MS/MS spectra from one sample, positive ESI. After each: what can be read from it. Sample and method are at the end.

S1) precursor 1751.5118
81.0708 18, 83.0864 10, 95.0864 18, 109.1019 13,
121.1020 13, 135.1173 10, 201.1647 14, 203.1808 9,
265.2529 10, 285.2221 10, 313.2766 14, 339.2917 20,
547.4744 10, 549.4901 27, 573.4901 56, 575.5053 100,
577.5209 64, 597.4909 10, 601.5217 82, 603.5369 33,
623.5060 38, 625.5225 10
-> Ion formula C112H200NO12+; adduct and structure open. This ion alone may not settle the call. Much of the strong signal is not assigned to this ion. Retention 16.5 min. Collision energy 25.

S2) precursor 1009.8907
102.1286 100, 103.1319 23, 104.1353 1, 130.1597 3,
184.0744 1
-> Best ion formula, uncertain: C64H117N2O6+. This ion alone may not settle the call. Retention 16.4 min. Collision energy 25.
Fragment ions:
- 102.1286 C6H16N+

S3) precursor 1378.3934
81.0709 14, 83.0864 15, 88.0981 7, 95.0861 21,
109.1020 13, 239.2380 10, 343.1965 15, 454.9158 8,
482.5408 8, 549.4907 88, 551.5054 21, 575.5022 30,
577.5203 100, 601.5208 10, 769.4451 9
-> By mass alone: 109.1020 C8H13+, 95.0861 C7H11+, 83.0864 C6H11+, 81.0709 C6H9+. No confident formula. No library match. Retention 16.4 min. Collision energy 25.

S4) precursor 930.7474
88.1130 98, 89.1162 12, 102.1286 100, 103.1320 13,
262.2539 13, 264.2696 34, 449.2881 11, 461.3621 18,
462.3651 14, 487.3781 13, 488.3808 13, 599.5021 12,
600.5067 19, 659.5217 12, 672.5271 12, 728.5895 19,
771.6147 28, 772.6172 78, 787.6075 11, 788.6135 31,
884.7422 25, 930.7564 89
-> By mass alone: 102.1286 C6H16N+, 88.1130 C5H14N+. No confident formula. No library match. Retention 16.3 min. Collision energy 25.

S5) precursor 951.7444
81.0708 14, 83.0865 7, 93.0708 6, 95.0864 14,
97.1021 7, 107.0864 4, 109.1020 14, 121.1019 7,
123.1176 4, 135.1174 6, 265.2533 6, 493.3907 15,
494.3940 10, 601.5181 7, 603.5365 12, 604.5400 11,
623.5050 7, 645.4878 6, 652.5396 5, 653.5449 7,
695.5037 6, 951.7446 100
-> C61H100NaO6+; most likely C61H100O6 as [M+Na]+. No structure assigned. Likely class: Glycerolipids. This scan alone may not settle the call. The spectrum may be mixed. Retention 16.3 min. Collision energy 25.
Fragment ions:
- 951.7446 precursor
- 623.5050 C39H68NaO4+
- 603.5365 C37H72NaO4+
- 493.3907 C28H54NaO5+
- 265.2533 C16H34NaO+
- 135.1174 C10H15+
- 123.1176 C9H15+
- 109.1020 C8H13+
- 107.0864 C8H11+
- 97.1021 C7H13+
- 95.0864 C7H11+
- 93.0708 C7H9+
- 83.0865 C6H11+
- 81.0708 C6H9+

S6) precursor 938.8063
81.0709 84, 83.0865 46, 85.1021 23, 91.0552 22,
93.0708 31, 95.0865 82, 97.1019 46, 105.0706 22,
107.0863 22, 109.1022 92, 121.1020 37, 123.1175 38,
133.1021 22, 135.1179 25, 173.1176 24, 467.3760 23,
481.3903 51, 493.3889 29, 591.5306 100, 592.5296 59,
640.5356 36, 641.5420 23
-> Best ion formula, uncertain: C60H106NO6+. What was isolated is the M+2 isotope of that ion. Retention 16.4 min. Collision energy 25.

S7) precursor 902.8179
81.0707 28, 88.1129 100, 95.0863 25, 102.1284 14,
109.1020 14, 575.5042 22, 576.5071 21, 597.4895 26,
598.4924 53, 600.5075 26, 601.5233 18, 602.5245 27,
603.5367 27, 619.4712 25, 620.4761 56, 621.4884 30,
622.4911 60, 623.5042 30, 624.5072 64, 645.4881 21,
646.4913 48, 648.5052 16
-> Best ion formula, uncertain: C57H108NO6+. This scan alone may not settle the call. The spectrum may be mixed. Retention 16.3 min. Collision energy 25.

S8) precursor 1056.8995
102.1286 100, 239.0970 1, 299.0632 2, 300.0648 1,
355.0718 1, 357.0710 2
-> Best ion formula, uncertain: C69H118NO6+. Retention 16.4 min. Collision energy 25.

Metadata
Instrument: Thermo Q Exactive Plus Orbitrap
Run type: pooled QC
Method: positive mode, reversed phase C18
Run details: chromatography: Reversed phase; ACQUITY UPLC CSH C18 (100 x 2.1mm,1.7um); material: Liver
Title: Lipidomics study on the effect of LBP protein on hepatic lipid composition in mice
